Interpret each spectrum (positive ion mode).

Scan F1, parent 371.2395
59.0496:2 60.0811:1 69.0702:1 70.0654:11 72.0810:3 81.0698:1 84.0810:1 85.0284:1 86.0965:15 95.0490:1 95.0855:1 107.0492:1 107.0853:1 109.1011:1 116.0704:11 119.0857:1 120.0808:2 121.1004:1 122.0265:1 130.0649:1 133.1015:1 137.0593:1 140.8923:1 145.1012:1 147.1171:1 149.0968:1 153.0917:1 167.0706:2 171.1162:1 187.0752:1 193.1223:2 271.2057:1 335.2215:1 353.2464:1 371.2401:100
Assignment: Fragments with one fitting formula: 147.1171 C11H15+, 121.1004 C9H13+, 120.0808 C8H10N+, 116.0704 C5H10NO2+, 109.1011 C8H13+, 107.0853 C8H11+, 95.0855 C7H11+, 86.0965 C5H12N+, 85.0284 C4H5O2+, 84.0810 C5H10N+, 81.0698 C6H9+, 72.0810 C4H10N+, 70.0654 C4H8N+, 69.0702 C5H9+, 60.0811 C3H10N+, 59.0496 C3H7O+. Commonly read as 86.0965 (leucine or isoleucine immonium), 70.0654 (proline immonium), though other structures fit. Elutes at 3.0 min.

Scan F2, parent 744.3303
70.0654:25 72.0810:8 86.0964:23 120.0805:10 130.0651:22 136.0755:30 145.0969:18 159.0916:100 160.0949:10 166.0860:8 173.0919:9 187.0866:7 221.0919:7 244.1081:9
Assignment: Fragments with one fitting formula: 159.0916 C10H11N2+, 145.0969 C6H13N2O2+, 130.0651 C9H8N+, 120.0805 C8H10N+, 86.0964 C5H12N+, 72.0810 C4H10N+, 70.0654 C4H8N+. Commonly read as 159.0916 (tryptophan immonium), 130.0651 (indole methylene), 86.0964 (leucine or isoleucine immonium), though other structures fit. Elutes at 3.0 min.

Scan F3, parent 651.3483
70.0654:96[C4H8N+] 72.0809:6[C4H10N+] 84.0443:4[C4H6NO+] 86.0964:93[C5H12N+] 101.0708:5[C4H9N2O+] 116.0703:19[C5H10NO2+] 120.0806:53[C8H10N+] 130.0647:5[C9H8N+] 132.0804:7[C9H10N+] 136.0754:5[C8H10NO+] 159.0916:87[C10H11N2+] 160.0953:11 177.0546:5[C10H9O3+] 186.0901:15 187.0869:6[C11H11N2O+] 229.1553:5[C11H21N2O3+] 230.1290:22[C13H16N3O+] 231.1126:35[C13H15N2O2+] 233.1656:4[C14H21N2O+] 248.1391:51[C13H18N3O2+] 258.1237:19[C14H16N3O2+] 259.1075:5[C14H15N2O3+] 263.1384:100[C14H19N2O3+] 264.1416:6 275.1745:5[C16H23N2O2+] 276.1332:37[C14H18N3O3+] 303.1678:5 326.1856:5[C19H24N3O2+] 376.2224:7[C20H30N3O4+] 389.2173:27[C20H29N4O4+] 390.2208:13
Assignment: Tentative composition C34H47N6O7+. Elutes at 3.2 min.

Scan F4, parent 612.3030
58.9458:5 70.0654:52[C4H8N+] 72.0810:14[C4H10N+] 86.0965:55[C5H12N+] 99.9358:6 110.0713:6[C5H8N3+] 116.0707:55[C5H10NO2+] 120.0806:66[C8H10N+] 124.0706:5 167.0698:7[C9H11O3+] 192.1872:6 210.0763:54[C10H12NO4+] 263.1387:26 323.1608:13 324.1032:6[C22H14NO2+] 351.1534:13 365.1470:11 474.8236:7 569.6472:7 612.3034:100[C34H43N3NaO6+ (precursor)]
Assignment: Tentative composition C34H43N3NaO6+. This ion alone may not settle the call. Elutes at 3.3 min.

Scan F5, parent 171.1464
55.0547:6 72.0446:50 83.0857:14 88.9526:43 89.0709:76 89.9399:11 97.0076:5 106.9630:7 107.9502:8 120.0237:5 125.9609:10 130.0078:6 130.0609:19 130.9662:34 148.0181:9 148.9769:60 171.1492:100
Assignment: Not annotated. Elutes at 3.3 min.

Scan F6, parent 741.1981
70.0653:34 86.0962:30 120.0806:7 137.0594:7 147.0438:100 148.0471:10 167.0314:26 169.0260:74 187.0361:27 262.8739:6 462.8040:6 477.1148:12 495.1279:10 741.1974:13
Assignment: Fragments with one fitting formula: 120.0806 C8H10N+, 86.0962 C5H12N+, 70.0653 C4H8N+. Commonly read as 86.0962 (leucine or isoleucine immonium), 70.0653 (proline immonium), though other structures fit. Elutes at 3.3 min.

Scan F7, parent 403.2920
70.0654:7[C4H8N+] 72.0809:8[C4H10N+] 81.0698:7[C6H9+] 86.0963:8[C5H12N+] 90.0551:3[C3H8NO2+] 91.0535:2[C7H7+] 93.0699:3[C7H9+] 95.0856:4[C7H11+] 97.0645:3[C6H9O+] 105.0700:2[C8H9+] 107.0490:3[C7H7O+] 109.0643:3[C7H9O+] 109.1010:3[C8H13+] 111.0805:8[C7H11O+] 116.0705:4[C5H10NO2+] 119.0852:2[C9H11+] 121.1007:3[C9H13+] 123.0439:3[C7H7O2+] 135.1163:3[C10H15+] 151.1114:2[C10H15O+] 163.0754:7[C10H11O2+] 167.0698:7[C9H11O3+] 174.9573:2 177.0913:2[C11H13O2+] 228.0470:4 232.9283:2 273.0857:2 305.2455:3 323.2563:3 331.2101:4[C18H30NNaO3+•] 375.1063:2 385.1674:3 403.2931:100[C22H40N2NaO3+ (precursor)]
Assignment: Likely formula C22H40N2O3 ([M+Na]+, ion C22H40N2NaO3+). This ion alone may not settle the call. Elutes at 3.5 min.

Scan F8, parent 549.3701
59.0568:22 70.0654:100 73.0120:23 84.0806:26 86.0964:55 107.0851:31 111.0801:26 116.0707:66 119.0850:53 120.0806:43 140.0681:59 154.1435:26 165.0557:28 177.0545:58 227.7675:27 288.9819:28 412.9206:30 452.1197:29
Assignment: Fragments with one fitting formula: 120.0806 C8H10N+, 119.0850 C9H11+, 116.0707 C5H10NO2+, 107.0851 C8H11+, 86.0964 C5H12N+, 84.0806 C5H10N+, 70.0654 C4H8N+. Commonly read as 120.0806 (phenylalanine immonium), 86.0964 (leucine or isoleucine immonium), 84.0806 (lysine or pipecolate immonium), though other structures fit. Elutes at 3.6 min.

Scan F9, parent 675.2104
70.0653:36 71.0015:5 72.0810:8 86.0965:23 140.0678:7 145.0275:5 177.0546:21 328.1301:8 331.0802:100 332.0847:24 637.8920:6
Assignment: Fragments with one fitting formula: 86.0965 C5H12N+, 72.0810 C4H10N+, 70.0653 C4H8N+. Commonly read as 86.0965 (leucine or isoleucine immonium), 70.0653 (proline immonium), though other structures fit. Elutes at 3.6 min.

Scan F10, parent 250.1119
69.0702:14[C5H9+] 182.0493:100[C6H8N5S+ (loss of C5H8)] 183.0528:8 194.0493:15[C7H8N5S+ (loss of C4H8)] 250.1117:53[C11H16N5S+ (precursor)]
Assignment: [M+H]+ of C11H15N5S; best candidate, uncertain: N-(3-methylbut-2-enyl)-2-methylsulfanyl-7H-purin-6-amine, CSc1nc(NCC=C(C)C)c2[nH]cnc2n1. Elutes at 3.6 min.
Structure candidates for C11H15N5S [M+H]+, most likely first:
- N-(3-methylbut-2-enyl)-2-methylsulfanyl-7H-purin-6-amine, CSc1nc(NCC=C(C)C)c2[nH]cnc2n1 62%
- other 38%

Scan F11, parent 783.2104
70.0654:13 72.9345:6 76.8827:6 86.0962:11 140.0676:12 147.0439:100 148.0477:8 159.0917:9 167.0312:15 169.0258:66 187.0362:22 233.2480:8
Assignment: Fragments with one fitting formula: 159.0917 C10H11N2+, 86.0962 C5H12N+, 70.0654 C4H8N+. Elutes at 3.6 min.

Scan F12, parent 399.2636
55.0548:2[C4H7+] 57.0702:7[C4H9+] 67.0546:3[C5H7+] 69.0703:2[C5H9+] 70.0653:8[C4H8N+] 71.0858:11[C5H11+] 72.0810:12[C4H10N+] 81.0699:7[C6H9+] 83.0492:2[C5H7O+] 85.1013:7[C6H13+] 86.0962:2[C5H12N+] 93.0697:3[C7H9+] 95.0854:4[C7H11+] 99.0802:3[C6H11O+] 101.0596:6[C5H9O2+] 105.0696:2[C8H9+] 107.0856:7[C8H11+] 109.1009:3[C8H13+] 111.0439:8[C6H7O2+] 121.1009:6[C9H13+] 129.0544:9[C6H9O3+] 133.1009:3[C10H13+] 135.1163:3[C10H15+] 147.0649:6 156.0801:2[C11H10N+] 182.0595:2[C12H8NO+] 198.1115:2[C10H16NO3+] 199.1153:2 200.1274:3[C10H18NO3+] 213.1593:2[C11H21N2O2+] 214.1630:3 317.2091:5 362.2874:2 381.3125:3 382.2009:2 399.2634:100[C22H36N2NaO3+ (precursor)]
Assignment: Tentative composition C22H36N2NaO3+. This ion alone may not settle the call. Elutes at 3.7 min.

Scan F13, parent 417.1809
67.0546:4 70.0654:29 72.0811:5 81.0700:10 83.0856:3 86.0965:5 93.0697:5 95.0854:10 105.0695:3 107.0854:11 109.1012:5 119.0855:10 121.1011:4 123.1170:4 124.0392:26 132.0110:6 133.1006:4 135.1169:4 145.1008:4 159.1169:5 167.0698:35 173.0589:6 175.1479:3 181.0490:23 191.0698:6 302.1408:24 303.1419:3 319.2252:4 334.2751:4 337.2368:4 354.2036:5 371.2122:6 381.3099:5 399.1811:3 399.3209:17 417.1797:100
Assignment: Fragments with one fitting formula: 159.1169 C12H15+, 145.1008 C11H13+, 135.1169 C10H15+, 133.1006 C10H13+, 123.1170 C9H15+, 121.1011 C9H13+, 119.0855 C9H11+, 109.1012 C8H13+, 107.0854 C8H11+, 105.0695 C8H9+, 95.0854 C7H11+, 93.0697 C7H9+, 86.0965 C5H12N+, 83.0856 C6H11+, 81.0700 C6H9+, 72.0811 C4H10N+, 70.0654 C4H8N+, 67.0546 C5H7+. Commonly read as 70.0654 (proline immonium), though other structures fit. Formula candidates: C25H25N2O4+ 0.16. Elutes at 3.7 min.

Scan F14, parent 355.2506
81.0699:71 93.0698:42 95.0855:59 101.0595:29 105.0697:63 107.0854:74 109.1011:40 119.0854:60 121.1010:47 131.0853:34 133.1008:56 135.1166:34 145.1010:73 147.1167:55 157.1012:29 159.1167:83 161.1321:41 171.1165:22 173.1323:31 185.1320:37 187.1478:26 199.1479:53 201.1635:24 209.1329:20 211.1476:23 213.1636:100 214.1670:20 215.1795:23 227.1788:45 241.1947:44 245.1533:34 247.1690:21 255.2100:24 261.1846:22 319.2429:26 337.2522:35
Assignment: Fragments with one fitting formula: 161.1321 C12H17+, 147.1167 C11H15+, 145.1010 C11H13+, 135.1166 C10H15+, 133.1008 C10H13+, 131.0853 C10H11+, 121.1010 C9H13+, 119.0854 C9H11+, 109.1011 C8H13+, 107.0854 C8H11+, 105.0697 C8H9+, 95.0855 C7H11+, 93.0698 C7H9+, 81.0699 C6H9+. Formula candidates: C19H36N2O2P+ 0.29. Elutes at 3.8 min.

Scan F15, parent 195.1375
55.0547:10[C4H7+] 57.0703:7[C4H9+] 58.0655:34 67.0545:40[C5H7+] 69.0702:10[C5H9+] 72.9373:10 79.0543:23[C6H7+] 81.0336:8[C5H5O+] 81.0700:63[C6H9+] 82.0731:6 83.0857:12[C6H11+] 89.0596:15 91.0543:20[C7H7+] 93.0698:55[C7H9+] 95.0855:20[C7H11+] 97.0648:11[C6H9O+ (loss of C6H10O)] 107.0490:10[C7H7O+ (loss of C5H12O)] 107.0853:26[C8H11+ (loss of C4H8O2)] 111.0803:7[C7H11O+ (loss of C5H8O)] 113.9636:83 117.0696:12[C9H9+ (loss of C3H10O2)] 121.1013:13[C9H13+ (loss of C3H6O2)] 131.0856:10[C10H11+ (loss of C2H8O2)] 131.9741:29 133.1011:26[C10H13+ (loss of C2H6O2)] 135.0439:100 135.1167:30[C10H15+ (loss of C2H4O2)] 136.0472:13 145.0284:27 149.1324:22[C11H17+ (loss of CH2O2)] 149.9614:8 159.1171:16[C12H15+ (loss of 2 H2O)] 172.9776:6 177.0546:38 177.1270:11[C12H17O+ (loss of H2O)] 195.1382:21[C12H19O2+ (precursor)]
Assignment: Ion formula C12H19O2+; adduct and structure open. Elutes at 3.8 min.

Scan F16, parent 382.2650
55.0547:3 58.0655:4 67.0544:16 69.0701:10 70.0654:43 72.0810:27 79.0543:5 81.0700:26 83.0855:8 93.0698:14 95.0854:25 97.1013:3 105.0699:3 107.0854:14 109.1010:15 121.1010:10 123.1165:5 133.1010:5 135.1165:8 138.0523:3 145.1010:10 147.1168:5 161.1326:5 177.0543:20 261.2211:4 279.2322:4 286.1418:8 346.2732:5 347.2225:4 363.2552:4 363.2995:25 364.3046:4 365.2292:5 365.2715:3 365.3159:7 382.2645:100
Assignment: Fragments with one fitting formula: 161.1326 C12H17+, 147.1168 C11H15+, 145.1010 C11H13+, 135.1165 C10H15+, 133.1010 C10H13+, 123.1165 C9H15+, 121.1010 C9H13+, 109.1010 C8H13+, 107.0854 C8H11+, 105.0699 C8H9+, 97.1013 C7H13+, 95.0854 C7H11+, 93.0698 C7H9+, 83.0855 C6H11+, 81.0700 C6H9+, 79.0543 C6H7+, 72.0810 C4H10N+, 70.0654 C4H8N+, 69.0701 C5H9+, 67.0544 C5H7+, 58.0655 C3H8N+, 55.0547 C4H7+. Commonly read as 70.0654 (proline immonium), though other structures fit. Elutes at 3.9 min.

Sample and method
Species: Mus musculus
MS platform: Q Exactive
Material: feces
Strain: C57BL/6N
Method: C18 UHPLC, Q Exactive, positive mode
Study: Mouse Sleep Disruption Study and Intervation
Keywords: Sleep Disruption
